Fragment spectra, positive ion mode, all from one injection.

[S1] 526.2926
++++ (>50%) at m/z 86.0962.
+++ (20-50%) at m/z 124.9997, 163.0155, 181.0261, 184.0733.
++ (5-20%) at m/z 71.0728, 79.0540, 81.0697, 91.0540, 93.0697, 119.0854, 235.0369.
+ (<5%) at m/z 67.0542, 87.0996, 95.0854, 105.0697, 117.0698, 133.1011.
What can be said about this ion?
Best ion formula, uncertain: C27H45NO7P+. Likely class: Glycerophospholipids. Estimated probability 0.78. Observed at 17.7 min.
Fragment ions: m/z 67.0542 C5H7+; m/z 79.0540 C6H7+; m/z 81.0697 C6H9+; m/z 86.0962 C5H12N+; m/z 91.0540 C7H7+; m/z 93.0697 C7H9+; m/z 95.0854 C7H11+; m/z 105.0697 C8H9+; m/z 119.0854 C9H11+; m/z 124.9997 C2H6O4P+; m/z 133.1011 C10H13+; m/z 163.0155 C5H8O4P+; m/z 181.0261 C5H10O5P+; m/z 184.0733 C5H15NO4P+; m/z 235.0369 C8H12O6P+

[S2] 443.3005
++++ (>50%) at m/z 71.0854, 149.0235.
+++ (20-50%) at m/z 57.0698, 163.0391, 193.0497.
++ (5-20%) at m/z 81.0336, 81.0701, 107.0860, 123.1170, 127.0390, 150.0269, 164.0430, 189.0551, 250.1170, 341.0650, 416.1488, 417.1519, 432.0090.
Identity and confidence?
Best ion formula, uncertain: C24H43O7+. Estimated probability 0.78. Observed at 17.5 min.
Fragment ions: m/z 57.0698 C4H9+; m/z 71.0854 C5H11+; m/z 81.0336 C5H5O+; m/z 81.0701 C6H9+; m/z 107.0860 C8H11+; m/z 123.1170 C9H15+; m/z 127.0390 C6H7O3+; m/z 149.0235 C8H5O3+; m/z 163.0391 C9H7O3+; m/z 189.0551 C11H9O3+; m/z 193.0497 C10H9O4+

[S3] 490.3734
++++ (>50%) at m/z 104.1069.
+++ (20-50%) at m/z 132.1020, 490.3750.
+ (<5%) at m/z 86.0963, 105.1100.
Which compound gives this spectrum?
[M+H]+ of C26H51NO7; probably LDGCC 16:0, CCCCCCCCCCCCCCCC(=O)OCC(O)COC(OCC[N+](C)(C)C)C(=O)[O-] or a near isomer. Estimated probability 0.84. Observed at 17.8 min.
Structure candidates for C26H51NO7 [M+H]+, most likely first: LDGCC 16:0, CCCCCCCCCCCCCCCC(=O)OCC(O)COC(OCC[N+](C)(C)C)C(=O)[O-], p=84%; not listed, p=16%
Fragment ions: m/z 86.0963 C5H12N+; m/z 104.1069 C5H14NO+; m/z 132.1020 C6H14NO2+; m/z 490.3750 precursor

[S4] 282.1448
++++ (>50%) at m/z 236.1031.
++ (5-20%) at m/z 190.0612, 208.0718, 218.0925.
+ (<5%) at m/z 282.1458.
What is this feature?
[M+H]+ of C13H19N3O4; best candidate, uncertain: CCOC(=O)C(=CNc1cc(C)nn1C)C(=O)OCC. Estimated probability 0.52. Observed at 17.3 min.
Structure candidates for C13H19N3O4 [M+H]+, most likely first: CCOC(=O)C(=CNc1cc(C)nn1C)C(=O)OCC, p=52%; CCOC(=O)C(=CNc1ccnn1CC)C(=O)OCC, p=6%; CCOC(=O)Nc1cc(NC(=O)OCC)c(C)nc1C, p=5%; not listed, p=37%
Fragment ions: m/z 208.0718 C9H10N3O3+; m/z 218.0925 C11H12N3O2+; m/z 236.1031 C11H14N3O3+; m/z 282.1458 precursor

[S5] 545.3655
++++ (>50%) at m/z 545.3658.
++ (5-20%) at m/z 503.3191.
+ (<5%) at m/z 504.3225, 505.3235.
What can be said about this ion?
Ion C27H54NaO9+, likely [M+Na]+ of C27H54O9; structure open. Likely class: Organooxygen compounds. This ion alone may not settle the call. Estimated probability 0.84. Observed at 17.9 min.
Fragment ions: m/z 503.3191 C24H48NaO9+; m/z 545.3658 precursor

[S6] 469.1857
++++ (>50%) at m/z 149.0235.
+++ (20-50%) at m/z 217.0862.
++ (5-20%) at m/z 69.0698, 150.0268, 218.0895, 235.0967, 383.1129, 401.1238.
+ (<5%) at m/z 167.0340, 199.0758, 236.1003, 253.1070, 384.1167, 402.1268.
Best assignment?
Best ion formula, uncertain: C26H29O8+. Estimated probability 0.58. Observed at 17.4 min.
Fragment ions: m/z 69.0698 C5H9+; m/z 149.0235 C8H5O3+; m/z 217.0862 C13H13O3+; m/z 235.0967 C13H15O4+; m/z 383.1129 C21H19O7+; m/z 401.1238 C21H21O8+

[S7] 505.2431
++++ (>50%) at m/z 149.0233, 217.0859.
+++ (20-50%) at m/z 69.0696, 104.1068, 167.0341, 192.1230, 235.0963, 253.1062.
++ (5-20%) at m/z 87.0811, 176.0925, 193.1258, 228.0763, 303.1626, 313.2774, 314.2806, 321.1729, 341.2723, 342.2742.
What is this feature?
Best ion formula, uncertain: C27H37O9+. Estimated probability 0.65. Observed at 17.5 min.
Fragment ions: m/z 69.0696 C5H9+; m/z 87.0811 C5H11O+; m/z 149.0233 C8H5O3+; m/z 167.0341 C8H7O4+; m/z 217.0859 C13H13O3+; m/z 235.0963 C13H15O4+; m/z 253.1062 C13H17O5+

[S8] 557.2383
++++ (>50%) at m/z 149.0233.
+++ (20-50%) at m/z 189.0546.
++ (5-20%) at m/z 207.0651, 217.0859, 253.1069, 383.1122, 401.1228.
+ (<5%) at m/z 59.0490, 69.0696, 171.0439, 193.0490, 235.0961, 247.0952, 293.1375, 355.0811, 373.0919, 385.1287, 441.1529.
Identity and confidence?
Best ion formula, uncertain: C30H37O10+. Estimated probability 0.65. Observed at 17.6 min.
Fragment ions: m/z 69.0696 C5H9+; m/z 149.0233 C8H5O3+; m/z 189.0546 C11H9O3+; m/z 207.0651 C11H11O4+; m/z 217.0859 C13H13O3+; m/z 235.0961 C13H15O4+; m/z 253.1069 C13H17O5+; m/z 383.1122 C21H19O7+; m/z 401.1228 C21H21O8+

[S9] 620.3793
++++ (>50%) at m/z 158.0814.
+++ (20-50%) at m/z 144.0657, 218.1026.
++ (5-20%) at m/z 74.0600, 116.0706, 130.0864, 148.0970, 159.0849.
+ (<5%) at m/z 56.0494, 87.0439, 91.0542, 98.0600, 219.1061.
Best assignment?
Candidate ion formulas, none certain: C34H54NO9+ 0.74. If C34H54NO9+: fragments: 218.1026 C9H16NO5+, 158.0814 C7H12NO3+. Observed at 17.4 min.

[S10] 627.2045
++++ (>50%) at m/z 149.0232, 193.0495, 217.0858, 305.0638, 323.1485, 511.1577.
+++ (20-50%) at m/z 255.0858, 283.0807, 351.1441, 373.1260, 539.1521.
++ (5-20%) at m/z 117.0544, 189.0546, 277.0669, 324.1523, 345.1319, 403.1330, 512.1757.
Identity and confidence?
Ion C30H36NaO13+, likely [M+Na]+ of C30H36O13; structure open. Estimated probability 0.81. Observed at 17.1 min.
Fragment ions: m/z 117.0544 C5H9O3+; m/z 149.0232 C8H5O3+; m/z 189.0546 C11H9O3+; m/z 193.0495 C10H9O4+; m/z 217.0858 C13H13O3+; m/z 255.0858 C12H15O6+; m/z 283.0807 C13H15O7+; m/z 305.0638 C13H14NaO7+; m/z 323.1485 C17H23O6+; m/z 351.1441 C18H23O7+; m/z 373.1260 C18H22NaO7+; m/z 511.1577 C25H28NaO10+; m/z 539.1521 C26H28NaO11+

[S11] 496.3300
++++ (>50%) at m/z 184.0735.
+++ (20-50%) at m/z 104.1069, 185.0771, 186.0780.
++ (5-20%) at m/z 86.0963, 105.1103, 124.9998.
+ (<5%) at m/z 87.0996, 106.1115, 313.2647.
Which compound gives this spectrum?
Small ions: 104.1069 C5H14NO+, 86.0963 C5H12N+. Observed at 17.3 min.

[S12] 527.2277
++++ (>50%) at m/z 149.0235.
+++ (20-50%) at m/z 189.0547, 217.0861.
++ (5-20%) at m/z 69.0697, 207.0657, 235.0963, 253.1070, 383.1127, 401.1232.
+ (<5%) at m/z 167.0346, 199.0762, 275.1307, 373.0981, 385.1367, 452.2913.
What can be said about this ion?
Best ion formula, uncertain: C29H35O9+. Estimated probability 0.64. Observed at 18.1 min.
Fragment ions: m/z 69.0697 C5H9+; m/z 149.0235 C8H5O3+; m/z 189.0547 C11H9O3+; m/z 207.0657 C11H11O4+; m/z 217.0861 C13H13O3+; m/z 235.0963 C13H15O4+; m/z 253.1070 C13H17O5+; m/z 383.1127 C21H19O7+; m/z 401.1232 C21H21O8+

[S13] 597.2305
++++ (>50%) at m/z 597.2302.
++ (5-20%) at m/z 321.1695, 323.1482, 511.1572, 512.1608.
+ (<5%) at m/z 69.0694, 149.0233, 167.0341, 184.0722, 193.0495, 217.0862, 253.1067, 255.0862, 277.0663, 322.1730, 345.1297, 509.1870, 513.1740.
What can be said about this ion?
Ion C30H38NaO11+, likely [M+Na]+ of C30H38O11; structure open. This ion alone may not settle the call. Estimated probability 0.88. Observed at 17.4 min.
Fragment ions: m/z 69.0694 C5H9+; m/z 149.0233 C8H5O3+; m/z 167.0341 C8H7O4+; m/z 193.0495 C10H9O4+; m/z 217.0862 C13H13O3+; m/z 253.1067 C13H17O5+; m/z 255.0862 C12H15O6+; m/z 321.1695 C18H25O5+; m/z 323.1482 C17H23O6+; m/z 511.1572 C25H28NaO10+; m/z 597.2302 precursor

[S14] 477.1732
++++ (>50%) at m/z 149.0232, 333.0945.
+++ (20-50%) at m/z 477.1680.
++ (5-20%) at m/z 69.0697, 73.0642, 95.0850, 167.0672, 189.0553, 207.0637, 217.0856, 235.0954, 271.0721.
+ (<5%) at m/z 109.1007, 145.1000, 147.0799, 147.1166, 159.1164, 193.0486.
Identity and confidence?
Best ion formula, uncertain: C22H30NaO10+. This scan alone may not settle the call. Estimated probability 0.81. Observed at 17.7 min.
Fragment ions: m/z 69.0697 C5H9+; m/z 73.0642 C4H9O+; m/z 95.0850 C7H11+; m/z 109.1007 C8H13+; m/z 147.0799 C10H11O+; m/z 147.1166 C11H15+; m/z 149.0232 C8H5O3+; m/z 159.1164 C12H15+; m/z 167.0672 C7H12NaO3+; m/z 189.0553 C11H9O3+; m/z 193.0486 C10H9O4+; m/z 207.0637 C9H12NaO4+; m/z 217.0856 C13H13O3+; m/z 333.0945 C15H18NaO7+; m/z 477.1680 precursor

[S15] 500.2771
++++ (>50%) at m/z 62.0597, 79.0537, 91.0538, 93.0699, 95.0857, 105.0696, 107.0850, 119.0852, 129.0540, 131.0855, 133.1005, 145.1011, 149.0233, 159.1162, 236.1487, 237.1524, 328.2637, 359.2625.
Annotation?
Likely the lipid LPE 20:5 (C25H42NO7P, [M+H]+). Estimated probability 0.79. Observed at 17.2 min.
Fragment ions: m/z 62.0597 C2H8NO+; m/z 79.0537 C6H7+; m/z 91.0538 C7H7+; m/z 93.0699 C7H9+; m/z 95.0857 C7H11+; m/z 105.0696 C8H9+; m/z 107.0850 C8H11+; m/z 119.0852 C9H11+; m/z 129.0540 C6H9O3+; m/z 131.0855 C10H11+; m/z 133.1005 C10H13+; m/z 145.1011 C11H13+; m/z 149.0233 C8H5O3+; m/z 159.1162 C12H15+; m/z 328.2637 C22H34NO+

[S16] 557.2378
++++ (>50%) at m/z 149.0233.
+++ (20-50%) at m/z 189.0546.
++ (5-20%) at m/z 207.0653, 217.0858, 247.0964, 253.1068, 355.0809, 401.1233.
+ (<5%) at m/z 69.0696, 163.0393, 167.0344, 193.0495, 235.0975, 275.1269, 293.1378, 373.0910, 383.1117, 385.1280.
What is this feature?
Best ion formula, uncertain: C30H37O10+. Estimated probability 0.65. Observed at 18.2 min.
Fragment ions: m/z 69.0696 C5H9+; m/z 149.0233 C8H5O3+; m/z 189.0546 C11H9O3+; m/z 207.0653 C11H11O4+; m/z 217.0858 C13H13O3+; m/z 247.0964 C14H15O4+; m/z 253.1068 C13H17O5+; m/z 355.0809 C19H15O7+; m/z 401.1233 C21H21O8+

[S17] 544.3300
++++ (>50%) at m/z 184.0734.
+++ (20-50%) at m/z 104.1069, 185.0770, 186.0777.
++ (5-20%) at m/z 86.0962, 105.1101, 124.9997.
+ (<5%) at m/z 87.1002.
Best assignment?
Best ion formula, uncertain: C28H49NO7P+. What was isolated is the M+2 isotope of that ion. Estimated probability 0.55. Observed at 17.2 min.

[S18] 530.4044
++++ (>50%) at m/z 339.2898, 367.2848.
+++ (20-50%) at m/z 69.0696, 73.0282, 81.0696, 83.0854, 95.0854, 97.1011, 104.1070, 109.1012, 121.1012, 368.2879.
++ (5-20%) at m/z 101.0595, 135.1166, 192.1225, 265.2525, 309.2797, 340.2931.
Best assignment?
Candidate ion formulas, none certain: C29H56NO7+ 0.69. If C29H56NO7+: fragment formulas: 367.2848 C22H39O4+, 339.2898 C21H39O3+, 309.2797 C20H37O2+, 265.2525 C18H33O+, 192.1225 C8H18NO4+, 135.1166 C10H15+, 121.1012 C9H13+, 109.1012 C8H13+, 104.1070 C5H14NO+, 101.0595 C5H9O2+, 97.1011 C7H13+, 95.0854 C7H11+, 83.0854 C6H11+, 81.0696 C6H9+, 73.0282 C3H5O2+, 69.0696 C5H9+. Observed at 18.0 min.

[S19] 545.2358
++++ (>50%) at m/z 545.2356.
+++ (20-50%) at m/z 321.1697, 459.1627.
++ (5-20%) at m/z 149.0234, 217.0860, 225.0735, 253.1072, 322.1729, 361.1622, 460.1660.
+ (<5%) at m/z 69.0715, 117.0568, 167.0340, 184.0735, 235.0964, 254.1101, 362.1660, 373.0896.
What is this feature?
Ion C27H38NaO10+, likely [M+Na]+ of C27H38O10; structure open. Estimated probability 0.88. Observed at 17.5 min.
Fragment ions: m/z 149.0234 C8H5O3+; m/z 167.0340 C8H7O4+; m/z 217.0860 C13H13O3+; m/z 225.0735 C9H14NaO5+; m/z 235.0964 C13H15O4+; m/z 253.1072 C13H17O5+; m/z 321.1697 C18H25O5+; m/z 361.1622 C18H26NaO6+; m/z 373.0896 C17H18NaO8+; m/z 459.1627 C22H28NaO9+; m/z 545.2356 precursor

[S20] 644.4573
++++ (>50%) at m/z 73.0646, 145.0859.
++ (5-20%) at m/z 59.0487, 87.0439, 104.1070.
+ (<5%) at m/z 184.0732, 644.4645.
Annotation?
Ion C31H66NO12+, likely [M+NH4]+ of C31H62O12; structure open. Estimated probability 0.74. Observed at 17.8 min.
Fragment ions: m/z 59.0487 C3H7O+; m/z 73.0646 C4H9O+; m/z 87.0439 C4H7O2+; m/z 145.0859 C7H13O3+; m/z 644.4645 precursor

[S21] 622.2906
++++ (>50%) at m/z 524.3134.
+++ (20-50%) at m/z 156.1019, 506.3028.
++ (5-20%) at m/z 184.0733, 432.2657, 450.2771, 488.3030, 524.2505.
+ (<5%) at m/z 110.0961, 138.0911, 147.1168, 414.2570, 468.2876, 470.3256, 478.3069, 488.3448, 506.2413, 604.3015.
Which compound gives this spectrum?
Mass differences fit H3PO4 to 524.3134. Small ions: 156.1019 C8H14NO2+. Observed at 18.1 min.

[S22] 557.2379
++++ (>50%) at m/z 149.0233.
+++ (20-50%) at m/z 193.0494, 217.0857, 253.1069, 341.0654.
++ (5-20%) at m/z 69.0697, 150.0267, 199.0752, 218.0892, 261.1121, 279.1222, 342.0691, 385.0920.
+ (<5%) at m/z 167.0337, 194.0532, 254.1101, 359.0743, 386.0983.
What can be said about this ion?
Best ion formula, uncertain: C30H37O10+. Estimated probability 0.57. Observed at 17.2 min.
Fragment ions: m/z 69.0697 C5H9+; m/z 149.0233 C8H5O3+; m/z 193.0494 C10H9O4+; m/z 199.0752 C13H11O2+; m/z 217.0857 C13H13O3+; m/z 253.1069 C13H17O5+; m/z 261.1121 C15H17O4+; m/z 279.1222 C15H19O5+; m/z 341.0654 C18H13O7+; m/z 385.0920 C20H17O8+

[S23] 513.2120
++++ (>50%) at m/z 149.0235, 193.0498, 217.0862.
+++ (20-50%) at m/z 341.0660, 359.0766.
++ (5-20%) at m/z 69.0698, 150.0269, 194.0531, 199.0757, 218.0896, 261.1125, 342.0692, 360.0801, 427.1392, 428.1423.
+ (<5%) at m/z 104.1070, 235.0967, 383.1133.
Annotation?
Best ion formula, uncertain: C28H33O9+. Estimated probability 0.56. Observed at 17.4 min.
Fragment ions: m/z 69.0698 C5H9+; m/z 149.0235 C8H5O3+; m/z 193.0498 C10H9O4+; m/z 199.0757 C13H11O2+; m/z 217.0862 C13H13O3+; m/z 235.0967 C13H15O4+; m/z 261.1125 C15H17O4+; m/z 341.0660 C18H13O7+; m/z 359.0766 C18H15O8+; m/z 427.1392 C23H23O8+

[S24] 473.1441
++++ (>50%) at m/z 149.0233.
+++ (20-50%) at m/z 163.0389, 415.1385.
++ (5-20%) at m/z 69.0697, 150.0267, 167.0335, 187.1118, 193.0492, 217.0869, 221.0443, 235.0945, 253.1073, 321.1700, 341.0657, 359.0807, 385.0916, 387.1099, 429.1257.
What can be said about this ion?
Ion C24H25O10+, likely [M+H]+ of C24H24O10; structure open. Estimated probability 0.71. Observed at 17.3 min.
Structure candidates for C24H24O10 [M+H]+, most likely first: O=C1OCCOCCOC(=O)c2ccc(cc2)C(=O)OCCOCCOC(=O)c2ccc1cc2, p=41%; O=C1OCCOCCOC(=O)c2ccccc2C(=O)OCCOCCOC(=O)c2ccccc21, p=10%; not listed, p=49%
Fragment ions: m/z 69.0697 C5H9+; m/z 149.0233 C8H5O3+; m/z 163.0389 C9H7O3+; m/z 167.0335 C8H7O4+; m/z 187.1118 C13H15O+; m/z 193.0492 C10H9O4+; m/z 221.0443 C11H9O5+; m/z 253.1073 C13H17O5+; m/z 341.0657 C18H13O7+; m/z 385.0916 C20H17O8+; m/z 415.1385 C22H23O8+

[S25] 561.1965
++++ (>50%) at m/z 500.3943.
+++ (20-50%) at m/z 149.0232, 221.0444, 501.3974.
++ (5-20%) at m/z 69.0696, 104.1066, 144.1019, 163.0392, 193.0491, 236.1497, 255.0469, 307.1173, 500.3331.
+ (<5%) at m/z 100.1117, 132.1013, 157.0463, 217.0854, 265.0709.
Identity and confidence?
Composition C28H33O12+; not identified further. This scan alone may not settle the call. Observed at 17.2 min.

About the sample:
Source given for the study: environmental samples
MS platform: Q Exactive
Preparation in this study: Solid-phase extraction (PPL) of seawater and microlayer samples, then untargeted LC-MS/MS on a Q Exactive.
Sample: setting: seaspray mesocosm; material: total organic matter; extract: solid-phase extraction (PPL)
Project: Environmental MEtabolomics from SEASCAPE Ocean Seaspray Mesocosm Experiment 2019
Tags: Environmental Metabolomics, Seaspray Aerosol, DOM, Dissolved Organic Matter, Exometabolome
